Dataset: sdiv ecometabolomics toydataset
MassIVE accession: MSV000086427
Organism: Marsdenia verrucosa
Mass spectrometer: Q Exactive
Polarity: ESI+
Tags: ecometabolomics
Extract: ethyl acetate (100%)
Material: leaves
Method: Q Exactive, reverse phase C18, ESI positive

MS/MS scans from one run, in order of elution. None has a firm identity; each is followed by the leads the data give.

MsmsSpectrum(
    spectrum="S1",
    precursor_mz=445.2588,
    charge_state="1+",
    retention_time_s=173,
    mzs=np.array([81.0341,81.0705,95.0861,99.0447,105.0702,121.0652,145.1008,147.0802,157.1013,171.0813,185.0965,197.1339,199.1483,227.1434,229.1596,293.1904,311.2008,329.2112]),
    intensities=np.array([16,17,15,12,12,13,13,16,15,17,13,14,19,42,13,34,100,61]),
    assignment=["C5H5O+","C6H9+","C7H11+","C5H7O2+","C8H9+","C8H9O+","C11H13+","C10H11O+","C12H13+","C12H11O+","C13H13O+","C15H17+","C15H19+","C16H19O+","C16H21O+","C21H25O+","C21H27O2+","C21H29O3+"]
)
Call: Tentative composition C26H37O6+.

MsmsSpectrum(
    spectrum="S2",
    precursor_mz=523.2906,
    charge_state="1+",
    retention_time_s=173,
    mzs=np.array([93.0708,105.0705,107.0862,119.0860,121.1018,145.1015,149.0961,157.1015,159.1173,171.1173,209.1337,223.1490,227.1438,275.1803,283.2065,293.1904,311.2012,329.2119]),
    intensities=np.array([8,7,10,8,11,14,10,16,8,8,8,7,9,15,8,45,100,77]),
    assignment=["C7H9+","C8H9+","C8H11+","C9H11+","","C11H13+","C10H13O+","C12H13+","C12H15+","C13H15+","C16H17+","C17H19+","C16H19O+","C21H23+","C20H27O+","","C21H27O2+","C21H29O3+"]
)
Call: Tentative composition C28H43O9+.

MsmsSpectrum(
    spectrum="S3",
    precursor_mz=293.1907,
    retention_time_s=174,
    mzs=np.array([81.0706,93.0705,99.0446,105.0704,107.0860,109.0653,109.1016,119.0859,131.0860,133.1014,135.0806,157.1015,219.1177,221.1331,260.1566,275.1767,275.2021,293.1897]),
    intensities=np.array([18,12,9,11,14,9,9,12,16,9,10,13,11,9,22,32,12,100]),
    assignment=["C6H9+","C7H9+","","C8H9+","C8H11+","C7H9O+","C8H13+","C9H11+","C10H11+","","C9H11O+","C12H13+","C17H15+","C17H17+","C20H20+•","","","C21H25O+ precursor"]
)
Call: Ion formula C21H25O+; adduct and structure open.

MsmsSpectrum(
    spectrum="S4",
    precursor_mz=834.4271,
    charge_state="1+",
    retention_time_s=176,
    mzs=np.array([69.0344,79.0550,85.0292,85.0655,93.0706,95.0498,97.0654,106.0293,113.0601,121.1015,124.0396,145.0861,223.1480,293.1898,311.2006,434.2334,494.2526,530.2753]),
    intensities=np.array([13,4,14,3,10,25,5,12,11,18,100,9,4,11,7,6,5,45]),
    assignment=["C4H5O+","","C4H5O2+","","C7H9+","C6H7O+","C6H9O+","C6H4NO+","C6H9O2+","","C6H6NO2+","C7H13O3+","","C21H25O+","C21H27O2+","C27H32NO4+","","C29H40NO8+"]
)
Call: Ion C43H64NO15+, likely [M+H]+ of C43H63NO15; structure open. Likely class: Steroids and steroid derivatives.
Structure candidates for C43H63NO15 [M+H]+, most likely first: COC1CC(OC2CCC3(C)C(=CCC4(O)C3CC(OC(=O)c3cccnc3)C3(C)C(O)(C(C)OC(C)=O)CCC43O)C2)OC(C)C1OC1OC(C)C(O)C(OC)C1O (in silico): 0.08 | COC1CC(OC2CCC3(C)C(=CCC4(O)C3CC(OC(C)=O)C3(C)C(O)(C(C)OC(=O)c5cccnc5)CCC43O)C2)OC(C)C1OC1OC(C)C(O)C(OC)C1O (in silico): 0.06 | other: 0.86

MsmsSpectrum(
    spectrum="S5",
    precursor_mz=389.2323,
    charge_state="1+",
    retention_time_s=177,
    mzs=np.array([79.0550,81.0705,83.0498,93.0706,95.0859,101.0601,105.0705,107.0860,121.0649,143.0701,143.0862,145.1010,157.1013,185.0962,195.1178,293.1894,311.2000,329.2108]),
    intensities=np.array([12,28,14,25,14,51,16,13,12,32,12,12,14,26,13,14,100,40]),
    assignment=["C6H7+","C6H9+","C5H7O+","C7H9+","C7H11+","C5H9O2+","C8H9+","C8H11+","C8H9O+","C7H11O3+","C11H11+","C11H13+","C12H13+","C13H13O+","C15H15+","","","C21H29O3+"]
)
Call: Ion formula C23H33O5+; adduct and structure open.

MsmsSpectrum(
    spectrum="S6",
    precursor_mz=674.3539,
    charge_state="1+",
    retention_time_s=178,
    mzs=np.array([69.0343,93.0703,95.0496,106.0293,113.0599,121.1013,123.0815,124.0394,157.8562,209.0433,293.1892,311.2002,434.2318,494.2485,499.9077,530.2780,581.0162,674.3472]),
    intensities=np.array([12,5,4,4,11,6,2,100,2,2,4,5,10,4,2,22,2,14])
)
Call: Small ions: 113.0599 C6H9O2+, 69.0343 C4H5O+.

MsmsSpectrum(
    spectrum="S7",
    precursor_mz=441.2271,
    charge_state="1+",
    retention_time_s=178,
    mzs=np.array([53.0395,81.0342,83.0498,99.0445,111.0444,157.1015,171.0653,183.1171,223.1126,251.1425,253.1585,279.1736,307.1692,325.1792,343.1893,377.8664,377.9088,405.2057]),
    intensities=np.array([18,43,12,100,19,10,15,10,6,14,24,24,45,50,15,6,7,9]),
    assignment=["C4H5+","C5H5O+","C5H7O+","C5H7O2+","C6H7O2+","C12H13+","C8H11O4+","C14H15+","C16H15O+","","C18H21O+","","C21H23O2+","","","","","C26H29O4+"]
)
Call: Tentative composition C26H33O6+.
Structure candidates for C26H32O6 [M+H]+, most likely first: CC(=O)CCC(=O)OCC(=O)C1(O)CCC2C3CCC4=CC(=O)C=CC4(C)C3=CCC21C: 0.14 | other: 0.86

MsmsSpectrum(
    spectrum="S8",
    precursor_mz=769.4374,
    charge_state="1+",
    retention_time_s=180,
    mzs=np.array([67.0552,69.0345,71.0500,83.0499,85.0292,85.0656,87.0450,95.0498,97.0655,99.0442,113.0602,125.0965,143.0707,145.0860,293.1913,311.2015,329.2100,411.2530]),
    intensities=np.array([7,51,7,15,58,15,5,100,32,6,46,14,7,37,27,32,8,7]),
    assignment=["C5H7+","C4H5O+","C4H7O+","C5H7O+","C4H5O2+","C5H9O+","C4H7O2+","C6H7O+","C6H9O+","C5H7O2+","C6H9O2+","C8H13O+","C7H11O3+","C7H13O3+","C21H25O+","C21H27O2+","","C26H35O4+"]
)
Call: Tentatively CC=C(C)C(=O)OC1C2C3(C)CCC(OC4CC(OC)C(OC5OC(C)C(O)C(OC)C5O)C(C)O4)CC3CCC2(O)C2(O)CCC(C(C)=O)C2(C)C1O or a related isomer (C40H64O14, [M+H]+). Likely class: Steroids and steroid derivatives.
Structure candidates for C40H64O14 [M+H]+, most likely first: CC=C(C)C(=O)OC1C2C3(C)CCC(OC4CC(OC)C(OC5OC(C)C(O)C(OC)C5O)C(C)O4)CC3CCC2(O)C2(O)CCC(C(C)=O)C2(C)C1O: 0.67 | other: 0.33

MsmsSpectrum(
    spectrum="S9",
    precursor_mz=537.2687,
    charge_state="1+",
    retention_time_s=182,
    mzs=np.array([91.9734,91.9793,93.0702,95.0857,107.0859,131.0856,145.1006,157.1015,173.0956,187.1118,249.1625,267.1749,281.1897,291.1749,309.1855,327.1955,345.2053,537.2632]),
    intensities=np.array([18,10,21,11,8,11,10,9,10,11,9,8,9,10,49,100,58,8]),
    assignment=["","","C7H9+","C7H11+","C8H11+","C10H11+","","C12H13+","","C13H15O+","","C19H23O+","","C21H23O+","C21H25O2+","C21H27O3+","",""]
)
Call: Tentative composition C28H41O10+.

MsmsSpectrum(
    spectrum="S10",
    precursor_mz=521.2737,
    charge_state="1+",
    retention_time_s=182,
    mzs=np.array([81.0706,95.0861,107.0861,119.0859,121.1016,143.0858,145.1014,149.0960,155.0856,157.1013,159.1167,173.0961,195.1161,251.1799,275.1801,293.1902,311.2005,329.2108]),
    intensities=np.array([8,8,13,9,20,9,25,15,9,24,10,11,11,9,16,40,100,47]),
    assignment=["C6H9+","C7H11+","C8H11+","C9H11+","","C11H11+","C11H13+","C10H13O+","C12H11+","C12H13+","C12H15+","C12H13O+","","C19H23+","C21H23+","C21H25O+","C21H27O2+","C21H29O3+"]
)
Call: Ion C28H41O9+, likely [M+H]+ of C28H40O9; structure open.
Structure candidates for C28H40O9 [M+H]+, most likely first: C=CC(=O)OCC(=O)C1CCC2(O)C3CCC4(O)CC(OC(C)=O)CCC4(COC(C)=O)C3CCC12C: 0.35 | other: 0.65

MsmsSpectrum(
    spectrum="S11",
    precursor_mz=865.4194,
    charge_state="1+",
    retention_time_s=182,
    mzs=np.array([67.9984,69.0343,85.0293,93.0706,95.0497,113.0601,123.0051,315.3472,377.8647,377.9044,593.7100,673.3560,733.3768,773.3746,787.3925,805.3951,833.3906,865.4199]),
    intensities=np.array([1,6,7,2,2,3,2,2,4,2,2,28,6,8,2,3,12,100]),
    assignment=["","C4H5O+","C4H5O2+","C7H9+","C6H7O+","C6H9O2+","C4H4NaO3+","","","","","C35H54NaO11+","C37H58NaO13+","","","","","C42H66NaO17+ precursor"]
)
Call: Tentative composition C42H66NaO17+.

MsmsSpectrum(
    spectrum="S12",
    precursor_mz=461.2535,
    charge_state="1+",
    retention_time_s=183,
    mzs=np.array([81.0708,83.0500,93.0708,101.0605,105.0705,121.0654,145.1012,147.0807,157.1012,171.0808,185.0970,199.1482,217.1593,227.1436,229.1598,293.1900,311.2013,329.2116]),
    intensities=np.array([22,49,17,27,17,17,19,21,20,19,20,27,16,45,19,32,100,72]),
    assignment=["C6H9+","C5H7O+","C7H9+","C5H9O2+","C8H9+","C8H9O+","C11H13+","C10H11O+","C12H13+","C12H11O+","C13H13O+","C15H19+","C15H21O+","C16H19O+","C16H21O+","C21H25O+","C21H27O2+","C21H29O3+"]
)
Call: Tentative composition C26H37O7+.

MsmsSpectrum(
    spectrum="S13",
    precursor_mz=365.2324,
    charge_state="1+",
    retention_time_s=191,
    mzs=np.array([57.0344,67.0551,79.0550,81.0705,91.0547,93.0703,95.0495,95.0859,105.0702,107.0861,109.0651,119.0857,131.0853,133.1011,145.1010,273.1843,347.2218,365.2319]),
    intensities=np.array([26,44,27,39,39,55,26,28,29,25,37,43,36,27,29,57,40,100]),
    assignment=["C3H5O+","C5H7+","C6H7+","C6H9+","C7H7+","C7H9+","C6H7O+","C7H11+","C8H9+","C8H11+","C7H9O+","C9H11+","C10H11+","","C11H13+","","C21H31O4+","C21H33O5+ precursor"]
)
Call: Ion formula C21H33O5+; adduct and structure open.

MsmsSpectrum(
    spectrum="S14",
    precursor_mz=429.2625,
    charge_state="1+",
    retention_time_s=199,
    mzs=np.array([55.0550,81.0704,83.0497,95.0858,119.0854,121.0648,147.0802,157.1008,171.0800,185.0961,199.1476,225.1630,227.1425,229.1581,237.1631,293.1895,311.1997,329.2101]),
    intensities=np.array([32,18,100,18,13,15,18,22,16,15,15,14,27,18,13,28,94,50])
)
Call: Small ions: 119.0854 C9H11+, 95.0858 C7H11+, 83.0497 C5H7O+, 81.0704 C6H9+, 55.0550 C4H7+.

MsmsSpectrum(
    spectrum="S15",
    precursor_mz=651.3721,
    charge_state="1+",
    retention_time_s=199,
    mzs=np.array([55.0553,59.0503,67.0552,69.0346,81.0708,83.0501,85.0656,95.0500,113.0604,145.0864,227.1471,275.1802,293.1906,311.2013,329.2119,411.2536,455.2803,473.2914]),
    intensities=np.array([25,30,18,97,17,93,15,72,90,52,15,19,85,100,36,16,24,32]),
    assignment=["C4H7+","C3H7O+","C5H7+","C4H5O+","C6H9+","C5H7O+","C5H9O+","C6H7O+","C6H9O2+","C7H13O3+","","C21H23+","C21H25O+","C21H27O2+","C21H29O3+","C26H35O4+","C28H39O5+","C28H41O6+"]
)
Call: Ion C35H55O11+, likely [M+H]+ of C35H54O11; structure open. Likely class: Steroids and steroid derivatives.
